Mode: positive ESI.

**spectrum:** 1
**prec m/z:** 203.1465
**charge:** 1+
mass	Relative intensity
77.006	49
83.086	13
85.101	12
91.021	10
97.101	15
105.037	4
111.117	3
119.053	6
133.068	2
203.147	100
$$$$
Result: C11H23OS+; most likely C11H22OS as [M+H]+. No structure assigned. Estimated probability 0.72. Retention time: 8.1 min.
Peak assignments: 203.147: precursor; 133.068: C6H13OS+ loss of C5H10; 119.053: C5H11OS+ loss of C6H12; 111.117: C8H15+ loss of C3H8OS; 105.037: C4H9OS+ loss of C7H14; 97.101: C7H13+ loss of C4H10OS; 91.021: C3H7OS+ loss of C8H16; 85.101: C6H13+ loss of C5H10OS; 83.086: C6H11+ loss of C5H12OS; 77.006: C2H5OS+ loss of C9H18

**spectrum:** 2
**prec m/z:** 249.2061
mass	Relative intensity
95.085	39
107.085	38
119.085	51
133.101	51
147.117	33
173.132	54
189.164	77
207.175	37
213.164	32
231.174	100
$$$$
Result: Ion formula probably C13H29O4+. A better scan would help confirm this. Retention time: 8.1 min.

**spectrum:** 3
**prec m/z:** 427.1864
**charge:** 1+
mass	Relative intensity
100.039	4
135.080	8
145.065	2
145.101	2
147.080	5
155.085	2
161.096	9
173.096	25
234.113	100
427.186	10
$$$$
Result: [M+H]+ of C23H26N2O6; best candidate, uncertain: CC(C)(c1ccc(OCC2CNC(=O)O2)cc1)c1ccc(OCC2CNC(=O)O2)cc1. Estimated probability 0.56. Retention time: 8.1 min.
Structure candidates for C23H26N2O6 [M+H]+, most likely first: 0.56 CC(C)(c1ccc(OCC2CNC(=O)O2)cc1)c1ccc(OCC2CNC(=O)O2)cc1; 0.44 none of these
Peak assignments: 427.186: precursor; 234.113: C13H16NO3+ loss of C10H11NO3; 173.096: C12H13O+; 161.096: C11H13O+; 147.080: C10H11O+; 135.080: C9H11O+; 100.039: C4H6NO2+

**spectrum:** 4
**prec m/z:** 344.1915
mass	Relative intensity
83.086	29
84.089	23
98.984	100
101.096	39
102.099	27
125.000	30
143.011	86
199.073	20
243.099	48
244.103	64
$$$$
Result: [M+H]+ of C14H31O7P; best candidate, uncertain: bis(2-butoxyethyl) 2-hydroxyethyl phosphate, CCCCOCCOP(=O)(OCCO)OCCOCCCC. Likely class: Organic phosphoric acids and derivatives. The selected precursor is its M+1 isotope peak. Estimated probability 0.56. Retention time: 8.2 min.

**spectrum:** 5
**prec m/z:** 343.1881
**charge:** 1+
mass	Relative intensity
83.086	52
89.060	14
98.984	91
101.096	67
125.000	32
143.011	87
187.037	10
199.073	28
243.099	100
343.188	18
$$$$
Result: [M+H]+ of C14H31O7P; best candidate, uncertain: bis(2-butoxyethyl) 2-hydroxyethyl phosphate, CCCCOCCOP(=O)(OCCO)OCCOCCCC. Estimated probability 0.63. Retention time: 8.2 min.
Structure candidates for C14H31O7P [M+H]+, most likely first: 0.63 bis(2-butoxyethyl) 2-hydroxyethyl phosphate, CCCCOCCOP(=O)(OCCO)OCCOCCCC; 0.05 CCCCOCCOCCOP(=O)(O)OCCOCCCC (in silico); 0.32 none of these
Peak assignments: 343.188: precursor; 243.099: C8H20O6P+ loss of C6H12O; 199.073: C6H16O5P+ loss of C8H16O2; 187.037: C4H12O6P+ loss of C10H20O; 143.011: C2H8O5P+; 125.000: C2H6O4P+; 101.096: C6H13O+; 98.984: H4O4P+; 89.060: C4H9O2+; 83.086: C6H11+

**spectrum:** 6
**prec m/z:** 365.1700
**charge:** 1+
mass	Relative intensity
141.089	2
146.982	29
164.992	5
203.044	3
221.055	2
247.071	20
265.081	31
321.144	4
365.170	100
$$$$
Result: Likely bis(2-butoxyethyl) 2-hydroxyethyl phosphate, CCCCOCCOP(=O)(OCCO)OCCOCCCC (C14H31O7P, [M+Na]+). Estimated probability 0.74. Retention time: 8.2 min.
Structure candidates for C14H31O7P [M+Na]+, most likely first: 0.74 bis(2-butoxyethyl) 2-hydroxyethyl phosphate, CCCCOCCOP(=O)(OCCO)OCCOCCCC; 0.26 none of these
Peak assignments: 365.170: precursor; 321.144: C12H27NaO6P+ loss of C2H4O; 265.081: C8H19NaO6P+ loss of C6H12O; 247.071: C8H17NaO5P+ loss of C6H14O2; 221.055: C6H15NaO5P+ loss of C8H16O2; 203.044: C6H13NaO4P+ loss of C8H18O3; 164.992: C2H7NaO5P+; 146.982: C2H5NaO4P+; 141.089: C6H14NaO2+

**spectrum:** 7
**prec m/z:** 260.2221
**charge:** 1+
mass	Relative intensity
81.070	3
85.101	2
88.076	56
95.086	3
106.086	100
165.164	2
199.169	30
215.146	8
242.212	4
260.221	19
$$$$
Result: Likely N,N-bis(2-hydroxyethyl)decanamide, CCCCCCCCCC(=O)N(CCO)CCO (C14H29NO3, [M+H]+). Estimated probability 0.77. Retention time: 8.3 min.
Structure candidates for C14H29NO3 [M+H]+, most likely first: 0.77 N,N-bis(2-hydroxyethyl)decanamide, CCCCCCCCCC(=O)N(CCO)CCO; 0.23 none of these
Peak assignments: 260.221: precursor; 242.212: C14H28NO2+ loss of H2O; 199.169: C12H23O2+ loss of C2H7NO; 106.086: C4H12NO2+ (*N(CCO)CCO); 88.076: C4H10NO+ loss of C10H20O2

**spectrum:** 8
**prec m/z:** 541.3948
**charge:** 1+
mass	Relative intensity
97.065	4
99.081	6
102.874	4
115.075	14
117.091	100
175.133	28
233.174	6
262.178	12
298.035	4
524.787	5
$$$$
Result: [M+H]+ of C27H56O10; best candidate, uncertain: PPG (9), CC(O)COC(C)COC(C)COC(C)COC(C)COC(C)COC(C)COC(C)COC(C)CO. Likely class: Organooxygen compounds. Estimated probability 0.66. Retention time: 8.4 min.
Structure candidates for C27H56O10 [M+H]+, most likely first: 0.66 PPG (9), CC(O)COC(C)COC(C)COC(C)COC(C)COC(C)COC(C)COC(C)COC(C)CO; 0.34 none of these
Peak assignments: 233.174: C12H25O4+; 175.133: C9H19O3+; 117.091: C6H13O2+; 115.075: C6H11O2+; 99.081: C6H11O+; 97.065: C6H9O+

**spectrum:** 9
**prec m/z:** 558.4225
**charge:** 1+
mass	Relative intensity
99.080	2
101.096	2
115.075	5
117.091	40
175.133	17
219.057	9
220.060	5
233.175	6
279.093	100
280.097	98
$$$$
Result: Composition C27H60NO10+; not identified further. Retention time: 8.4 min.

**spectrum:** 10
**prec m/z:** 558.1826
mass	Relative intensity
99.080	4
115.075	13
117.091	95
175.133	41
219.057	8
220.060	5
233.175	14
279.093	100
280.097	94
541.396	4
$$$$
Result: Small ions: 117.091 C6H13O2+, 115.075 C6H11O2+. Retention time: 8.4 min.

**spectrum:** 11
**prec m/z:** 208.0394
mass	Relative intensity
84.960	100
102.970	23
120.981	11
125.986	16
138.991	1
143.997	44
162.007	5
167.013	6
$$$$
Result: Reads as calcium adduct ion (CaC7H10N3O2+). Estimated probability 0.80. Retention time: 8.5 min.

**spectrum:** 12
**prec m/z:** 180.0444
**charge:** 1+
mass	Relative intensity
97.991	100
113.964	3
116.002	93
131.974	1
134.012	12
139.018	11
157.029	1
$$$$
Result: Reads as calcium adduct ion (CaC6H10N3O+). Estimated probability 0.79. Retention time: 8.5 min.

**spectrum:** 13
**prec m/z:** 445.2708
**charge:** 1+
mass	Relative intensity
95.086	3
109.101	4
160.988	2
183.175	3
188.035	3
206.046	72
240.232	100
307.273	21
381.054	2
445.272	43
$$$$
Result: [M+Na]+ of C20H42N2O5S; probably CCCCCCCCCCCC(=O)NCCC[N+](C)(C)CC(O)CS(=O)(=O)[O-] or a near isomer. Estimated probability 0.78. Retention time: 8.5 min.
Structure candidates for C20H42N2O5S [M+Na]+, most likely first: 0.78 CCCCCCCCCCCC(=O)NCCC[N+](C)(C)CC(O)CS(=O)(=O)[O-]; 0.22 none of these
Peak assignments: 445.272: precursor; 307.273: C17H36N2NaO+ loss of C3H6O4S; 240.232: C15H30NO+

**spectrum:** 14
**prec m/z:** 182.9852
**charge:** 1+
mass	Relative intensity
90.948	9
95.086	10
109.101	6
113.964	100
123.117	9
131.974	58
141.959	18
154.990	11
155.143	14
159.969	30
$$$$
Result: Reads as iron adduct ion (FeC5H7N2O2+). A better scan would help confirm this. Estimated probability 0.92. Retention time: 8.5 min.

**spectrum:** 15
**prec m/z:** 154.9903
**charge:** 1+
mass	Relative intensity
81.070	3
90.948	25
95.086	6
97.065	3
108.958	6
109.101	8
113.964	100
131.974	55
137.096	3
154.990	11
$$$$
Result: Reads as iron adduct ion (FeC4H7N2O+). Estimated probability 0.92. Retention time: 8.6 min.

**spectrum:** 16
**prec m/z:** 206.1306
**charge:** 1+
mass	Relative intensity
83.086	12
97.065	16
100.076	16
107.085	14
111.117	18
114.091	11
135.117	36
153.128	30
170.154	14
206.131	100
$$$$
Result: Ion formula probably C10H21ClNO+. Estimated probability 0.80. Retention time: 8.6 min.
Peak assignments: 206.131: precursor; 170.154: C10H20NO+ loss of HCl; 114.091: C6H12NO+ loss of C4H9Cl; 111.117: C8H15+ loss of C2H6ClNO; 107.085: C8H11+ loss of C2H10ClNO; 100.076: C5H10NO+ loss of C5H11Cl; 97.065: C6H9O+ loss of C4H12ClN; 83.086: C6H11+ loss of C4H10ClNO

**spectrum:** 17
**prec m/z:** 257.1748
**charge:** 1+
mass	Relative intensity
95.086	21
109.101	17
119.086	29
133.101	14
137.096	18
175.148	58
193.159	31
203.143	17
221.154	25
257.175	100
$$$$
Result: Tentatively the lipid FA 14:2;O2 (C14H24O4, [M+H]+). Estimated probability 0.66. Retention time: 8.6 min.
Peak assignments: 257.175: precursor; 221.154: C14H21O2+ loss of 2 H2O; 203.143: C14H19O+ loss of 3 H2O; 193.159: C13H21O+ loss of CH2O2 + H2O; 175.148: C13H19+ loss of CH6O4; 137.096: C9H13O+ loss of C5H12O3; 133.101: C10H13+ loss of C4H12O4; 119.086: C9H11+ loss of C5H14O4; 109.101: C8H13+ loss of C6H12O4; 95.086: C7H11+ loss of C7H14O4

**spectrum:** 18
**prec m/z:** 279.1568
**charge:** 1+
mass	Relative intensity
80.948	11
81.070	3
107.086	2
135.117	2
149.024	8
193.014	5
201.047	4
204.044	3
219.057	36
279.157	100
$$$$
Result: Composition C14H24NaO4+; not identified further. Another ion of the same compound would help confirm this. Retention time: 8.6 min.

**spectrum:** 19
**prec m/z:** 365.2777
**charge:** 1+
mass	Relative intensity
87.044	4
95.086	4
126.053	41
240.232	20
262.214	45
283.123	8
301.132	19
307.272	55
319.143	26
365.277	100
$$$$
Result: [M+Na]+ of C19H38N2O3; probably Lauramidopropyl betaine, CCCCCCCCCCCC(=O)NCCC[N+](C)(C)CC(=O)[O-] or a near isomer. Likely class: Carboxylic acids and derivatives. Estimated probability 0.90. Retention time: 8.7 min.
Structure candidates for C19H38N2O3 [M+Na]+, most likely first: 0.90 Lauramidopropyl betaine, CCCCCCCCCCCC(=O)NCCC[N+](C)(C)CC(=O)[O-]; 0.10 none of these
Peak assignments: 365.277: precursor; 307.272: C17H36N2NaO+ loss of C2H2O2; 262.214: C15H29NNaO+ loss of C4H9NO2; 240.232: C15H30NO+ loss of C4H8NNaO2; 126.053: C4H9NNaO2+; 95.086: C7H11+; 87.044: C4H7O2+

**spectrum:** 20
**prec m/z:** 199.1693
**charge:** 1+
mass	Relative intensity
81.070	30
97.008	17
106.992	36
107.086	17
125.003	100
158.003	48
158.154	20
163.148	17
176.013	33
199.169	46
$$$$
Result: Composition C12H23O2+; not identified further. Much of the strong signal is not assigned to this ion. Retention time: 8.7 min.

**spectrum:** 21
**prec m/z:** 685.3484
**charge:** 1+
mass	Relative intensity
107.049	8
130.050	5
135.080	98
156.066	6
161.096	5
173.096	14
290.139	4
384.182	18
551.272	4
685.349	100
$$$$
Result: C40H49N2O8+; most likely C40H48N2O8 as [M+H]+. No structure assigned. Likely class: Benzene and substituted derivatives. Estimated probability 0.87. Retention time: 8.8 min.
Structure candidates for C40H48N2O8 [M+H]+, most likely first: 0.22 CC(C)(c1ccc(O)cc1)c1ccc(OCC(O)CNC(=O)CCC(=O)NCC(O)COc2ccc(C(C)(C)c3ccc(O)cc3)cc2)cc1 (in silico); 0.78 none of these
Peak assignments: 685.349: precursor; 290.139: C16H20NO4+; 173.096: C12H13O+; 161.096: C11H13O+; 156.066: C7H10NO3+; 135.080: C9H11O+; 130.050: C5H8NO3+; 107.049: C7H7O+

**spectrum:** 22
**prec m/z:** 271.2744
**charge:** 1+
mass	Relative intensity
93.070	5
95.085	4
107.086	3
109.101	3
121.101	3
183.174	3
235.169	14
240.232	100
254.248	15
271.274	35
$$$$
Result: [M+H]+ of C16H34N2O; a weak lead is N-[3-(methylamino)propyl]dodecanamide, CCCCCCCCCCCC(=O)NCCCNC or something close to it. Estimated probability 0.64. Retention time: 8.9 min.
Structure candidates for C16H34N2O [M+H]+, most likely first: 0.64 N-[3-(methylamino)propyl]dodecanamide, CCCCCCCCCCCC(=O)NCCCNC; 0.36 none of these
Peak assignments: 271.274: precursor; 254.248: C16H32NO+ loss of NH3; 240.232: C15H30NO+ loss of CH5N; 95.085: C7H11+ loss of C9H24N2O; 93.070: C7H9+ loss of C9H26N2O

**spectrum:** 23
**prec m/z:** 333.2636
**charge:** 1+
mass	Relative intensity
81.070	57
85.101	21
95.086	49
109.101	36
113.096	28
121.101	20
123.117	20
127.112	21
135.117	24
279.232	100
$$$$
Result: C18H37O5+; most likely C18H36O5 as [M+H]+. No structure assigned. Estimated probability 1.00. Retention time: 8.9 min.
Structure candidates for C18H36O5 [M+H]+, most likely first: 0.09 9,11,12-trihydroxyoctadecanoic acid, CCCCCCC(O)C(O)CC(O)CCCCCCCC(=O)O; 0.06 10,11,12-trihydroxyoctadecanoic acid, CCCCCCC(O)C(O)C(O)CCCCCCCCC(=O)O; 0.05 9,10,12-trihydroxyoctadecanoic acid, CCCCCCC(O)CC(O)C(O)CCCCCCCC(=O)O; 0.80 none of these
Peak assignments: 279.232: C18H31O2+ loss of 3 H2O; 135.117: C10H15+ loss of C8H22O5; 127.112: C8H15O+; 123.117: C9H15+; 121.101: C9H13+; 113.096: C7H13O+; 109.101: C8H13+; 95.086: C7H11+; 85.101: C6H13+; 81.070: C6H9+

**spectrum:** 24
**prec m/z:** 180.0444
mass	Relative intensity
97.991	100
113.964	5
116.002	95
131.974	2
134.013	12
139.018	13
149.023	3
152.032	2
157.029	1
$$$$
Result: Reads as calcium adduct ion (CaC6H10N3O+). Estimated probability 0.79. Retention time: 8.9 min.

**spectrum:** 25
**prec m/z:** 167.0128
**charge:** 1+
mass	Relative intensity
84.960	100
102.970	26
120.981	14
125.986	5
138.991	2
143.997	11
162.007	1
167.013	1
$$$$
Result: Likely inorganic or metal-containing ion. Estimated probability 0.80. Retention time: 9.0 min.

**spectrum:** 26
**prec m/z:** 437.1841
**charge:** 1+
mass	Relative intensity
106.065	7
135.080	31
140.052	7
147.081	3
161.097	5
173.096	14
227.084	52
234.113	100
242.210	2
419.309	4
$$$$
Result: Ion formula probably C23H26ClN6O+. A better scan would help confirm this. Estimated probability 0.60. Retention time: 9.2 min.
Structure candidates for C23H25ClN6O [M+H]+, most likely first: 0.32 CCCCc1nc(Cl)c(COC)n1Cc1ccc(-c2ccccc2-c2nn[nH]n2)cc1; 0.68 none of these
Peak assignments: 234.113: C8H17ClN5O+; 173.096: C12H13O+; 161.097: C11H13O+; 135.080: C9H11O+; 106.065: C7H8N+

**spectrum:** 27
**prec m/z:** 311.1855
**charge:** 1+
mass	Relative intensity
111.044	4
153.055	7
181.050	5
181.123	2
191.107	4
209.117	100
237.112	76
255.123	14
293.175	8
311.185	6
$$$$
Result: C17H27O5+; most likely C17H26O5 as [M+H]+. No structure assigned. Estimated probability 0.83. Retention time: 9.2 min.
Peak assignments: 311.185: precursor; 293.175: C17H25O4+ loss of H2O; 255.123: C13H19O5+ loss of C4H8; 237.112: C13H17O4+ loss of C4H10O; 209.117: C12H17O3+ loss of C5H10O2; 191.107: C12H15O2+ loss of C5H12O3; 181.050: C9H9O4+ loss of C8H18O; 153.055: C8H9O3+ loss of C9H18O2; 111.044: C6H7O2+

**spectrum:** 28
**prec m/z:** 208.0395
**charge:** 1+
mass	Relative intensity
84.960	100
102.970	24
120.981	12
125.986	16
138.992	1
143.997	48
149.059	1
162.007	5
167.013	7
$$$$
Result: Reads as calcium adduct ion (CaC7H10N3O2+). Estimated probability 0.80. Retention time: 9.3 min.

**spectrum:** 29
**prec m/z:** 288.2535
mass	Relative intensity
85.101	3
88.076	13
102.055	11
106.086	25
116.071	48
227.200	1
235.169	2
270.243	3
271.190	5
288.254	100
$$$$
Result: [M+H]+ of C16H33NO3; a weak lead is 2-(dodecylamino)-3-hydroxybutanoic acid, CCCCCCCCCCCCNC(C(=O)O)C(C)O or something close to it. Estimated probability 0.55. Retention time: 9.3 min.
Structure candidates for C16H33NO3 [M+H]+, most likely first: 0.55 2-(dodecylamino)-3-hydroxybutanoic acid, CCCCCCCCCCCCNC(C(=O)O)C(C)O; 0.45 none of these
Peak assignments: 288.254: precursor; 270.243: C16H32NO2+ loss of H2O; 116.071: C5H10NO2+ loss of C11H24O; 106.086: C4H12NO2+ loss of C12H22O; 102.055: C4H8NO2+ loss of C12H26O; 88.076: C4H10NO+; 85.101: C6H13+

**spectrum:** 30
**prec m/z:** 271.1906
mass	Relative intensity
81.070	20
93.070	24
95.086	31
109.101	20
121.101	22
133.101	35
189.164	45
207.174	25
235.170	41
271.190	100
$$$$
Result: C15H27O4+; most likely C15H26O4 as [M+H]+. No structure assigned. Estimated probability 0.86. Retention time: 9.4 min.
Peak assignments: 271.190: precursor; 235.170: C15H23O2+ loss of 2 H2O; 207.174: C14H23O+ loss of CH2O2 + H2O; 189.164: C14H21+ loss of CH6O4; 133.101: C10H13+ loss of C5H14O4; 121.101: C9H13+ loss of C6H14O4; 109.101: C8H13+ loss of C7H14O4; 95.086: C7H11+ loss of C8H16O4; 93.070: C7H9+ loss of C8H18O4; 81.070: C6H9+ loss of C9H18O4

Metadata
Instrument: Q Exactive
Run type: blank
Study: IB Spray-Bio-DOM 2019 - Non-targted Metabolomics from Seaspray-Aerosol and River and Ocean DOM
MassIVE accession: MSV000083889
